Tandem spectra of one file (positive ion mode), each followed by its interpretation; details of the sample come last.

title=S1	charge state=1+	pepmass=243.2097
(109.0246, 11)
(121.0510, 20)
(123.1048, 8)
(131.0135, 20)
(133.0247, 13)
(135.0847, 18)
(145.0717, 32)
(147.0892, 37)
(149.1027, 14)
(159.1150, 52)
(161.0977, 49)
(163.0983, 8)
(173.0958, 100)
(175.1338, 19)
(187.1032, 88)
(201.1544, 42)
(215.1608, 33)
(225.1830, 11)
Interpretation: The ion is C18H27+. This scan alone may not settle the call. Some main peaks are unassigned, so the spectrum may be mixed. Retention 19.3 min.

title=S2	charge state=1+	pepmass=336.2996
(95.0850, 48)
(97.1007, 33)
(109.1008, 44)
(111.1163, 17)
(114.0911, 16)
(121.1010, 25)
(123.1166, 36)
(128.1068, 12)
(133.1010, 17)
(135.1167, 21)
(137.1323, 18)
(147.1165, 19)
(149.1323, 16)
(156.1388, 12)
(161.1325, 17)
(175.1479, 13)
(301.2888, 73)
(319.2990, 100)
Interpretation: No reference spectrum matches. No formula scored well. Low-mass fragments fit 161.1325 C12H17+, 156.1388 C9H18NO+, 149.1323 C11H17+, 147.1165 C11H15+, 137.1323 C10H17+, 135.1167 C10H15+, 133.1010 C10H13+, 128.1068 C7H14NO+, 123.1166 C9H15+, 121.1010 C9H13+, 114.0911 C6H12NO+, 111.1163 C8H15+, 109.1008 C8H13+, 97.1007 C7H13+, 95.0850 C7H11+. Retention 19.3 min.

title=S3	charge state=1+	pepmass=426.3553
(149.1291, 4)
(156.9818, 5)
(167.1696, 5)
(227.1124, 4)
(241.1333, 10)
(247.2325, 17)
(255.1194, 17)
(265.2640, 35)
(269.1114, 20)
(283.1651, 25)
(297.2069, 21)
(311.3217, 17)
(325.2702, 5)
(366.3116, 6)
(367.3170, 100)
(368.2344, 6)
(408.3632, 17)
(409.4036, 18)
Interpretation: The ion is C25H48NO4+. This scan alone may not settle the call. Retention 19.3 min.

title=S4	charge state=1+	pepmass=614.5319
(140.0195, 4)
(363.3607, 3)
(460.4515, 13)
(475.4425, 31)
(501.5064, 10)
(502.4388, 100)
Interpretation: Tentative composition C36H72NO6+. This scan alone may not settle the call. Retention 19.5 min.
Peak assignments: m/z 502.4388 C33H58O3+•

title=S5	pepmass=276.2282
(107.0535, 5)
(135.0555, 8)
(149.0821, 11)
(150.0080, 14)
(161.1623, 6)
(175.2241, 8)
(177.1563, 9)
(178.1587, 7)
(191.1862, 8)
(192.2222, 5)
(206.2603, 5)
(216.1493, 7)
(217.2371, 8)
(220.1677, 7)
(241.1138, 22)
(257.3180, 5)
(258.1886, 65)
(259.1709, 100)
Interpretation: The ion is C16H31NNaO+. This ion alone may not settle the call. Some main peaks are unassigned, so the spectrum may be mixed. Retention 19.5 min.

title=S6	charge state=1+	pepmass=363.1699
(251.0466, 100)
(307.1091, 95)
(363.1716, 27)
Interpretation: C20H28O4P+; most likely C20H27O4P as [M+H]+. No structure assigned. Class: Organic phosphoric acids and derivatives. Retention 19.6 min.
Ranked candidates for C20H27O4P [M+H]+: bis(4-tert-butylphenyl) hydrogen phosphate, CC(C)(C)c1ccc(OP(=O)(O)Oc2ccc(C(C)(C)C)cc2)cc1 0.28; bis(2-tert-butylphenyl) hydrogen phosphate, CC(C)(C)c1ccccc1OP(=O)(O)Oc1ccccc1C(C)(C)C 0.08; none of these 0.64
Peak assignments: m/z 363.1716 C20H28O4P+ (precursor); m/z 307.1091 C16H20O4P+ (C4H8 lost); m/z 251.0466 C12H12O4P+

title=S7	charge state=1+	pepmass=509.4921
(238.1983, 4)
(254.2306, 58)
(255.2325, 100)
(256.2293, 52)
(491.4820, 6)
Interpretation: Tentative composition C32H63N2O2+. The selected precursor is its M+2 isotope peak. Retention 19.7 min.

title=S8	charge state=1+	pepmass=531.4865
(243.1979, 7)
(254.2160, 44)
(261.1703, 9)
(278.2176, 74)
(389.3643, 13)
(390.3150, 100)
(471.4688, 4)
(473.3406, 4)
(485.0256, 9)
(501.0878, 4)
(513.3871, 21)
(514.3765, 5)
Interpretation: Tentative composition C34H63N2O2+. This scan alone may not settle the call. Some main peaks are unassigned, so the spectrum may be mixed. Retention 19.7 min.

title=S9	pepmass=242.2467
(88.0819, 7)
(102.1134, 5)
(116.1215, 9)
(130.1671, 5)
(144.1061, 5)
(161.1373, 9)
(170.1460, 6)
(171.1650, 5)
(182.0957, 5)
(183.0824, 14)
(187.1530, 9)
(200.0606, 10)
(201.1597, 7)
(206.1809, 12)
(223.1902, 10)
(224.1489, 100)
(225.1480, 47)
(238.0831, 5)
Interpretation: Tentative composition C15H32NO+. This scan alone may not settle the call. Some main peaks are unassigned, so the spectrum may be mixed. Retention 19.8 min.

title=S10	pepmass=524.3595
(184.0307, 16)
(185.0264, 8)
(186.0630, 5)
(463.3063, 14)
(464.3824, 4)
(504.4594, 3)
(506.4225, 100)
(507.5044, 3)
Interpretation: Tentative composition C26H53NO7P+. The selected precursor is its M+2 isotope peak. Retention 19.9 min.

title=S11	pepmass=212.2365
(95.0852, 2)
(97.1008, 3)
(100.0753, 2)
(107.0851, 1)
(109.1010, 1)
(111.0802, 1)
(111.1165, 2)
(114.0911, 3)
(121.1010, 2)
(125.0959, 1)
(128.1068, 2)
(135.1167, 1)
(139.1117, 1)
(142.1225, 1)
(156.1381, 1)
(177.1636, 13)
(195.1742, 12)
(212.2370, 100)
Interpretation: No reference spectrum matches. No formula scored well. Low-mass fragments fit 111.1165 C8H15+, 97.1008 C7H13+. Retention 19.9 min.

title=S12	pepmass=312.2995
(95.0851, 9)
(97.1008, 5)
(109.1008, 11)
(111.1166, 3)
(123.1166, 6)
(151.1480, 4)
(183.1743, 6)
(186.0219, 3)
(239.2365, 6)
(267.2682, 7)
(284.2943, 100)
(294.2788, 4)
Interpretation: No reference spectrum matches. Formula candidates: C18H38N3O+ (76% of fragment height). Low-mass fragments fit 123.1166 C9H15+, 109.1008 C8H13+, 95.0851 C7H11+. Retention 19.9 min.

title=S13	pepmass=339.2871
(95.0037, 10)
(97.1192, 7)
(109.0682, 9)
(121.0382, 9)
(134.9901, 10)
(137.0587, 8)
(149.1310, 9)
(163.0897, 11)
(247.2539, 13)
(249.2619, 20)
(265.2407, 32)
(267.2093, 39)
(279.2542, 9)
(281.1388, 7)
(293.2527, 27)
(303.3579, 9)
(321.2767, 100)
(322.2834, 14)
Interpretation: The ion is C21H39O3+. This scan alone may not settle the call. Some main peaks are unassigned, so the spectrum may be mixed. Retention 19.9 min.

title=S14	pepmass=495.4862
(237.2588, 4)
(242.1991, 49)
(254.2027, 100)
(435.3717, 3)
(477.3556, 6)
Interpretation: Tentative composition C31H63N2O2+. This scan alone may not settle the call. Retention 20.0 min.

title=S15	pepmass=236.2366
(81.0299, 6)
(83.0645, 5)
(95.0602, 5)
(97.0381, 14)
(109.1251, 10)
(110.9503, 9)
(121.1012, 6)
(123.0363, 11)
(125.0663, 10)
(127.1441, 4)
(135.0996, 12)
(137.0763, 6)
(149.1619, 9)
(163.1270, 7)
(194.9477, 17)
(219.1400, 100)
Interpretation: Tentative composition C16H30N+. This scan alone may not settle the call. Some main peaks are unassigned, so the spectrum may be mixed. Retention 20.0 min.

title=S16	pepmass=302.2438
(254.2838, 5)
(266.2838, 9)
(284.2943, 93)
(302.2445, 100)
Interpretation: The ion is C18H33NNaO+. This ion alone may not settle the call. Retention 20.0 min.

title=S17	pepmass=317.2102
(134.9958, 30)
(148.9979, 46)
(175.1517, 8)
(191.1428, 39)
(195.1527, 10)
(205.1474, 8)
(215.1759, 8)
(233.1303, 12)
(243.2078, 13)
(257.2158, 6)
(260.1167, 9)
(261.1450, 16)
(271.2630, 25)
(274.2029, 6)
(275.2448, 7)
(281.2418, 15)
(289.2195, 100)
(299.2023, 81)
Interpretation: The ion is C20H29O3+. This scan alone may not settle the call. Retention 20.0 min.

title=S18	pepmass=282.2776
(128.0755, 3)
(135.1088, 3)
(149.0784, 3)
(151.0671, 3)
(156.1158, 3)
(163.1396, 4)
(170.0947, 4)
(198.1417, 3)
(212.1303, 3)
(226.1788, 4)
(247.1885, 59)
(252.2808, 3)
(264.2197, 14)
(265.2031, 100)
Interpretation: Tentative composition C18H36NO+. Some main peaks are unassigned, so the spectrum may be mixed. Retention 20.1 min.

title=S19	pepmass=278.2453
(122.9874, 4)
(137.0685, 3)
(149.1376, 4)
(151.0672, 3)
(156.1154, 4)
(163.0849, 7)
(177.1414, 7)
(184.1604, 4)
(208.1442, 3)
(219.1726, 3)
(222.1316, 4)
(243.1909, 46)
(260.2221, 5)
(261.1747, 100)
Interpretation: Tentative composition C18H32NO+. This scan alone may not settle the call. Some main peaks are unassigned, so the spectrum may be mixed. Retention 20.1 min.

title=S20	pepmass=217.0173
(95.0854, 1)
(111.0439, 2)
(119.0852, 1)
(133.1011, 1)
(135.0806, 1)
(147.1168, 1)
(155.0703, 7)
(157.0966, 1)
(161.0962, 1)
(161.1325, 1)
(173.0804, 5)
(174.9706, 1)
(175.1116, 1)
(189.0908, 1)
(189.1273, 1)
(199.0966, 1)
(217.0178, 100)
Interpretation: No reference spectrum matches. No formula scored well. Losses from the precursor: C3H6 to 174.9706. Low-mass fragments fit 111.0439 C6H7O2+. Retention 20.1 min.

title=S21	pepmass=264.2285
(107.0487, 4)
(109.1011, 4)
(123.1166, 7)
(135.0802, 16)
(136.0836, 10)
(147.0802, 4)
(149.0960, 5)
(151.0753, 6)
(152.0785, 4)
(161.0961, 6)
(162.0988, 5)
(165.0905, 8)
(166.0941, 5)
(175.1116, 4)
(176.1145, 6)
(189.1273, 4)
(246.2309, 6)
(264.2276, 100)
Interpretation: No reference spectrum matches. No formula scored well. Retention 20.2 min.

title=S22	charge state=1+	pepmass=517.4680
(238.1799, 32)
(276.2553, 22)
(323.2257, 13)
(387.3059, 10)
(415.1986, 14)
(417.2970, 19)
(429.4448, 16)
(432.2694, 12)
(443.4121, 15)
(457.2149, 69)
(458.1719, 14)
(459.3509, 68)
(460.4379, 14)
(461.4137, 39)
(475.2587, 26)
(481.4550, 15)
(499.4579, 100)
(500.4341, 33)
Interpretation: Tentative composition C31H62N2NaO2+. This ion alone may not settle the call. Retention 20.3 min.

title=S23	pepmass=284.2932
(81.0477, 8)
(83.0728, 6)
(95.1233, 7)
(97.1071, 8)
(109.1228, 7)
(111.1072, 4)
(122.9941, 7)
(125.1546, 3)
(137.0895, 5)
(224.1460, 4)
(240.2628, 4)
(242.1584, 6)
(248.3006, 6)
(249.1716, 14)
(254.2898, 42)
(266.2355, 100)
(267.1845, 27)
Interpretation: Tentative composition C18H38NO+. Some main peaks are unassigned, so the spectrum may be mixed. Retention 20.3 min.

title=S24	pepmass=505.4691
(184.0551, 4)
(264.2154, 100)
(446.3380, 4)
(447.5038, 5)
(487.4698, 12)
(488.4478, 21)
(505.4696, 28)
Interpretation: Tentative composition C30H62N2NaO2+. This ion alone may not settle the call. Retention 20.4 min.

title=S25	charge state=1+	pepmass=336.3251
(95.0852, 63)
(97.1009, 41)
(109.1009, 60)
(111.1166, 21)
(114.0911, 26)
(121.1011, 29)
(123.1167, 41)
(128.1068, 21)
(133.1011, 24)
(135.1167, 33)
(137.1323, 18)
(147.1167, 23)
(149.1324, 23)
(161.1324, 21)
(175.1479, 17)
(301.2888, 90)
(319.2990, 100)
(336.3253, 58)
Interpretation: Tentatively the lipid FA 22:2 amide (C22H41NO, [M+H]+). Retention 20.4 min.
Peak assignments: m/z 336.3253 C22H42NO+ (precursor); m/z 319.2990 C22H39O+ (NH3 lost); m/z 301.2888 C22H37+ (H2O + NH3 lost); m/z 175.1479 C13H19+; m/z 161.1324 C12H17+; m/z 149.1324 C11H17+; m/z 147.1167 C11H15+; m/z 137.1323 C10H17+; m/z 135.1167 C10H15+; m/z 133.1011 C10H13+; m/z 128.1068 C7H14NO+; m/z 123.1167 C9H15+; m/z 121.1011 C9H13+; m/z 114.0911 C6H12NO+; m/z 111.1166 C8H15+; m/z 109.1009 C8H13+; m/z 97.1009 C7H13+; m/z 95.0852 C7H11+

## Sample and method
Species: Homo sapiens
Mass spectrometer: LTQ Orbitrap Velos
Preparation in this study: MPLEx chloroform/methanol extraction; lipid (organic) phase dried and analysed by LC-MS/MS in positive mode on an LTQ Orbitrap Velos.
Time: 18 hours
Treatment: MERS-CoV delta16 mutant infection
Method: lipidomics, positive mode
Material: Calu-3 2B4 cells
Study: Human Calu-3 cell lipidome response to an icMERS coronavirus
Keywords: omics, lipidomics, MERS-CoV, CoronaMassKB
